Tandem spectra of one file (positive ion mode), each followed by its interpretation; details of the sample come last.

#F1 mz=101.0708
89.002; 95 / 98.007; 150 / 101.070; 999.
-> Tentative composition C4H9N2O+. This scan alone may not settle the call. It comes off at 11.6 min.

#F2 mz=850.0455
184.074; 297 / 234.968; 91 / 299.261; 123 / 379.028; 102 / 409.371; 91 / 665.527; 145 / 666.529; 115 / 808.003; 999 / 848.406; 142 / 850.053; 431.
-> Losses from the precursor: C3H6 to 808.003. Formula: undetermined. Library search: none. It comes off at 11.6 min.

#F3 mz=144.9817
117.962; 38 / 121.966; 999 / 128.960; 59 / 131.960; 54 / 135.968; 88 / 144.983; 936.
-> Tentative composition C2H7ClO3P+. It comes off at 11.6 min.

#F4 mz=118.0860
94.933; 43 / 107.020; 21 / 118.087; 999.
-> Tentative composition C5H12NO2+. This scan alone may not settle the call. It comes off at 11.6 min.

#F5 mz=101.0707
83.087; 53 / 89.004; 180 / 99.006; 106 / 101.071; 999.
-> Tentative composition C4H9N2O+. This scan alone may not settle the call. It comes off at 11.6 min.

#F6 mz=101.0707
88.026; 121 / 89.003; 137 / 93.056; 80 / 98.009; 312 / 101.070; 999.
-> Tentative composition C4H9N2O+. This scan alone may not settle the call. It comes off at 11.6 min.

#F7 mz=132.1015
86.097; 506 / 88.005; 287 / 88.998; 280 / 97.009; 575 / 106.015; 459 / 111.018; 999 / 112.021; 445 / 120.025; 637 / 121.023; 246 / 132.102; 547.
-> Ion formula C6H14NO2+; adduct and structure open. Some main peaks are unassigned, so the spectrum may be mixed. It comes off at 11.6 min.

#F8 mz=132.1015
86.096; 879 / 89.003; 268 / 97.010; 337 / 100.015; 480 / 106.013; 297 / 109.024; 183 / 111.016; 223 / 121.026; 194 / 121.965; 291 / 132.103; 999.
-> Losses from the precursor: CH2O2 to 86.096. Formula: undetermined. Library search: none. It comes off at 11.6 min.

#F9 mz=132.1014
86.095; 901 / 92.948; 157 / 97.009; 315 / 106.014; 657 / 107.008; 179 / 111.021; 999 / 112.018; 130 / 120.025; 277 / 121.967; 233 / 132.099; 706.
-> Losses from the precursor: CH2O2 to 86.095. Formula: undetermined. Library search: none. It comes off at 11.7 min.

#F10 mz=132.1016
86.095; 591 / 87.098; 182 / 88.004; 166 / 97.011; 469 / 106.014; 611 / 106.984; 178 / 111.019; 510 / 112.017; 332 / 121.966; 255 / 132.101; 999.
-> Ion formula C6H14NO2+; adduct and structure open. Some main peaks are unassigned, so the spectrum may be mixed. It comes off at 11.7 min.

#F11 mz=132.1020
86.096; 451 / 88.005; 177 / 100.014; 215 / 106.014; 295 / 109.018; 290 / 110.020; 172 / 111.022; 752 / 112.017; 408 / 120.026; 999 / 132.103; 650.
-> Ion formula C6H14NO2+; adduct and structure open. Some main peaks are unassigned, so the spectrum may be mixed. It comes off at 11.8 min.

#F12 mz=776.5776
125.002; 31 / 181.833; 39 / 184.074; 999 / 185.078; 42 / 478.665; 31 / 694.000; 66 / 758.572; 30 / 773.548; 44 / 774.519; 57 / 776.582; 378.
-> Tentatively the lipid PC 34:1;O (C42H82NO9P, [M+H]+). (p = 0.58). It comes off at 11.8 min.
Peaks: 184.074 C5H15NO4P+ | 776.582 C42H83NO9P+ (precursor)

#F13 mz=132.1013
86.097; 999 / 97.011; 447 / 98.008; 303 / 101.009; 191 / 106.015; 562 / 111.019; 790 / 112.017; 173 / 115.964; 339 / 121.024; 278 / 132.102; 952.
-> Tentatively Leucine, CC(C)CC(N)C(=O)O or a related isomer (C6H13NO2, [M+H]+). Some main peaks are unassigned, so the spectrum may be mixed. It comes off at 11.8 min.

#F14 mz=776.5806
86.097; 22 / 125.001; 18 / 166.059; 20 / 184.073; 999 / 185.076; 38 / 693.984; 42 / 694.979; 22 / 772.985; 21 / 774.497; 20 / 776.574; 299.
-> Tentatively the lipid PC 34:1;O (C42H82NO9P, [M+H]+). This scan alone may not settle the call. (p = 0.54). It comes off at 11.8 min.
Peaks: 184.073 C5H15NO4P+ | 776.574 C42H83NO9P+ (precursor)

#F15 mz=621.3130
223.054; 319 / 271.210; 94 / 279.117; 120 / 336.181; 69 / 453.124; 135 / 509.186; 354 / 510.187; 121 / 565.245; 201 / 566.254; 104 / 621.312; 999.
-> Formula: undetermined. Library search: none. It comes off at 11.8 min.

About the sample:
Instrument: maXis
Run type: pooled QC
Project: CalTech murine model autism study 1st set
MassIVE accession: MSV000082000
